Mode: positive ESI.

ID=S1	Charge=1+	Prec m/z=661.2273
203.106|1000 [C13H15O2+]
331.117|425 [C18H19O6+]
313.107|261 [C18H17O5+]
295.096|198 [C18H15O4+]
111.008|107 [C5H3O3+]
243.065|83 [C14H11O4+]
204.110|68
358.108|64
269.117|56 [C17H17O3+]
243.101|50 [C15H15O3+]
332.121|48
300.159|46
228.102|42
229.086|40 [C14H13O3+]
223.111|36
177.054|36
245.044|34
227.107|33
314.110|31
283.133|30
C36H37O12+; most likely C18H18O6 as [2M+H]+. No structure assigned. Another ion of the same compound would help confirm this. Confidence 0.84. It comes off at 229 s.

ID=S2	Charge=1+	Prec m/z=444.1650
313.107|1000 [C18H17O5+]
229.086|541 [C14H13O3+]
408.144|258 [C23H22NO6+ loss of 2 H2O]
271.096|201 [C16H15O4+]
314.110|132
426.154|70 [C23H24NO7+ loss of H2O]
114.055|51 [C5H8NO2+]
230.089|50
409.147|45
255.065|44 [C15H11O4+]
Ion formula probably C23H26NO8+. Confidence 0.51. It comes off at 224 s.

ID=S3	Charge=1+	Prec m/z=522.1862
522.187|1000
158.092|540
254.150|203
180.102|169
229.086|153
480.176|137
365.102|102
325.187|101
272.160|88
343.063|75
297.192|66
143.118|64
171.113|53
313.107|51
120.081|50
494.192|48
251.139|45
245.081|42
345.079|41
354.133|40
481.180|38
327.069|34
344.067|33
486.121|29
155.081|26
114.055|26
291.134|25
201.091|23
Neutral losses: C2H2O to 480.176. Fragments with one fitting formula: 171.113 C8H15N2O2+, 158.092 C6H12N3O2+, 143.118 C7H15N2O+, 120.081 C8H10N+. It comes off at 222 s.

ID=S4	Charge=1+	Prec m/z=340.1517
340.152|1000 [precursor]
277.118|155 [C17H18NaO2+ loss of CH5NO2]
110.021|148 [C3H5NNaO2+]
207.113|105
227.070|93 [C14H11O3+]
263.128|52 [C15H19O4+ loss of C3H4NNa]
223.112|51 [C16H15O+]
283.133|43 [C18H19O3+ loss of H4NNaO]
211.075|41 [C14H11O2+]
188.070|40 [C11H10NO2+]
159.092|39
282.148|38 [C18H20NO2+ loss of H3NaO2]
130.065|36 [C9H8N+]
229.085|34 [C14H13O3+]
221.056|34
265.122|31 [C18H17O2+ loss of H6NNaO2]
123.080|30 [C8H11O+]
257.081|29 [C15H13O4+ loss of C3H10NNa]
309.073|28
213.127|28 [C15H17O+]
278.121|27
171.080|24 [C12H11O+]
243.170|24
245.080|24 [C14H13O4+ loss of C4H10NNa]
189.074|24
323.123|23
300.158|22 [C18H22NO3+ loss of HNaO]
208.097|22 [C11H14NO3+]
C18H23NNaO4+; most likely C18H23NO4 as [M+Na]+. No structure assigned. Another ion of the same compound would help confirm this. Confidence 0.74. It comes off at 227 s.

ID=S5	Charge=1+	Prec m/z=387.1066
229.086|1000 [C14H13O3+]
325.107|776 [C19H17O5+ loss of CH2O3]
369.097|446 [C20H17O7+ loss of H2O]
326.110|334
351.086|143 [C20H15O6+ loss of 2 H2O]
201.091|134 [C13H13O2+]
323.091|128 [C19H15O5+ loss of CH2O2 + H2O]
230.089|107
177.055|92 [C10H9O3+]
370.100|68
271.096|68 [C16H15O4+]
307.096|42 [C19H15O4+ loss of CH4O4]
344.093|40
241.085|38
C20H19O8+; most likely C20H18O8 as [M+H]+. No structure assigned. Confidence 0.90. It comes off at 232 s.

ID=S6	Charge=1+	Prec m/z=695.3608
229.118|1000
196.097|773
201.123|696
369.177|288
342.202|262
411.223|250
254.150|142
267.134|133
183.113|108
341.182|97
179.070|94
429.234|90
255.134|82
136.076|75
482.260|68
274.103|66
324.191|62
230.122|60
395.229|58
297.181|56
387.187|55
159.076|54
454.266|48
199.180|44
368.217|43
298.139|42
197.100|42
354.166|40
Fragments with one fitting formula: 159.076 C6H11N2O3+, 136.076 C8H10NO+. It comes off at 223 s.

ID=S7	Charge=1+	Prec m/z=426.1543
313.107|1000 [C18H17O5+]
229.086|736 [C14H13O3+]
408.144|254 [C23H22NO6+ loss of H2O]
271.096|240 [C16H15O4+]
314.110|112
426.154|67 [precursor]
114.055|60 [C5H8NO2+]
230.089|57
255.065|55 [C15H11O4+]
201.091|39
409.148|32
Ion formula probably C23H24NO7+. Confidence 0.69. It comes off at 223 s.

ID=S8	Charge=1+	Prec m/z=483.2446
283.129|1000 [C13H19N2O5+]
165.102|319 [C9H13N2O+]
183.113|180 [C9H15N2O2+]
154.086|178 [C8H12NO2+]
201.123|170 [C9H17N2O3+]
184.097|151 [C9H14NO3+]
133.086|136 [C6H13O3+]
229.086|125 [C14H13O3+]
313.107|87
284.132|79
100.039|75 [C4H6NO2+]
168.102|60 [C9H14NO2+]
314.111|46
138.091|44 [C8H12NO+]
299.128|41
230.089|40
483.247|38 [precursor]
245.081|37
177.112|36
141.066|32
Ion formula probably C22H35N4O8+. Confidence 0.57. It comes off at 229 s.

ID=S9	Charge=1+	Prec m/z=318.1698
223.112|1000 [C16H15O+ loss of C2H9NO3]
120.081|600 [C8H10N+]
265.122|458 [C18H17O2+ loss of 2 H2O + NH3]
211.075|354
301.143|329 [C18H21O4+ loss of NH3]
241.122|324 [C16H17O2+ loss of C2H7NO2]
195.080|290
237.127|290 [C17H17O+ loss of CH7NO3]
166.086|282 [C9H12NO2+]
283.133|278 [C18H19O3+ loss of H2O + NH3]
282.149|218 [C18H20NO2+ loss of 2 H2O]
272.128|127 [C16H18NO3+ loss of C2H6O]
227.070|107
229.086|105 [C14H13O3+ loss of C4H11NO]
213.127|88 [C15H17O+]
228.102|76 [C14H14NO2+ loss of C4H10O2]
183.080|75 [C13H11O+]
224.115|74
171.080|73 [C12H11O+]
247.112|67 [C18H15O+ loss of H9NO3]
254.117|65 [C16H16NO2+ loss of C2H8O2]
194.073|64
221.096|63 [C16H13O+ loss of C2H11NO3]
107.049|61 [C7H7O+]
135.044|51 [C8H7O2+]
240.102|48 [C15H14NO2+ loss of C3H10O2]
266.126|45
223.076|42 [C15H11O2+ loss of C3H13NO2]
Ion formula probably C18H24NO4+. Confidence 0.82. It comes off at 231 s.

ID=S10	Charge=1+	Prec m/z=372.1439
203.106|1000 [C13H15O2+]
331.117|195 [C18H19O6+ loss of C2H3N]
313.106|187 [C18H17O5+ loss of C2H5NO]
111.007|174 [C5H3O3+]
295.096|160 [C18H15O4+ loss of C2H7NO2]
243.065|105 [C14H11O4+]
243.101|72 [C15H15O3+]
204.110|68
269.117|49 [C17H17O3+]
245.044|42 [C13H9O5+]
227.106|42 [C15H15O2+]
177.054|41 [C10H9O3+]
245.117|31
Ion formula probably C20H22NO6+. Confidence 0.69. It comes off at 228 s.

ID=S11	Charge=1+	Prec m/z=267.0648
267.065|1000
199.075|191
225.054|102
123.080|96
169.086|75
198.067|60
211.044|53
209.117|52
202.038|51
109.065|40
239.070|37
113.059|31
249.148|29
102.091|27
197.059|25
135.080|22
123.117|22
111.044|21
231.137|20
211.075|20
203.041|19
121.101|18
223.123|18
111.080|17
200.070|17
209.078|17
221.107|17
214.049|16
The ion is C16H11O4+. It comes off at 222 s.

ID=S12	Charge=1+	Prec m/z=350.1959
223.111|1000 [C16H15O+]
282.148|734 [C18H20NO2+ loss of CH8O3]
265.122|612 [C18H17O2+ loss of CH11NO3]
211.075|440
228.102|303
227.070|241
237.127|236 [C17H17O+]
195.080|203
300.159|161 [C18H22NO3+ loss of CH6O2]
213.127|157 [C15H17O+]
283.133|145 [C18H19O3+ loss of CH9NO2]
314.138|109
255.101|108 [C16H15O3+ loss of C3H13NO2]
224.115|92
283.152|88
269.117|74 [C17H17O3+ loss of C2H11NO2]
266.125|68
297.112|67
171.080|65 [C12H11O+]
221.096|60 [C16H13O+]
247.111|49 [C18H15O+]
183.080|48 [C13H11O+]
210.091|44
240.102|40
241.122|36
212.078|36
223.075|32
194.072|31
Ion formula probably C19H28NO5+. Confidence 0.65. It comes off at 225 s.

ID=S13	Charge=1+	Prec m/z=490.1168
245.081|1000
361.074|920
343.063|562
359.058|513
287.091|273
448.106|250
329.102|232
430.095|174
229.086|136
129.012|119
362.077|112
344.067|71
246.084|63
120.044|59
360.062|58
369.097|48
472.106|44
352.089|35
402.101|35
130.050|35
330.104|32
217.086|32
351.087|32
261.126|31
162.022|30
Neutral losses: C2H2O to 448.106, C2H4O2 to 430.095, C5H7NO3 to 361.074. It comes off at 230 s.

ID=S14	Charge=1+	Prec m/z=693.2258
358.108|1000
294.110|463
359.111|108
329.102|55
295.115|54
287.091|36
Ranked ion formulas (unconfirmed): C33H38N2NaO13+ (score 0.24, explains 97%). It comes off at 231 s.

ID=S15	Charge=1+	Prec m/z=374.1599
285.076|1000 [C16H13O5+ loss of C4H11NO]
329.102|902 [C18H17O6+ loss of C2H7N]
245.081|891 [C14H13O4+]
287.091|405 [C16H15O5+ loss of C4H9NO]
243.065|305 [C14H11O4+]
201.054|238 [C12H9O3+]
267.065|201
330.105|113
286.079|92
357.133|74 [C20H21O6+ loss of NH3]
246.084|56
357.146|54
332.149|51 [C18H22NO5+ loss of C2H2O]
288.095|49
311.090|45 [C18H15O5+ loss of C2H9NO]
181.097|45
271.060|30
Ion formula probably C20H24NO6+. Confidence 0.57. It comes off at 222 s.

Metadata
Organism: Streptomyces sp.
Instrument: Q Exactive
Preparation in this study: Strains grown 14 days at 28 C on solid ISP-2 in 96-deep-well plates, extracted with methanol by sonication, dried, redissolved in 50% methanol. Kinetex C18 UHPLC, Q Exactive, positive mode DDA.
This injection: extract: methanol; time: 14 days; material: culture extract; method: C18 reversed phase, positive mode DDA, Q Exactive; medium: ISP-2 agar
Data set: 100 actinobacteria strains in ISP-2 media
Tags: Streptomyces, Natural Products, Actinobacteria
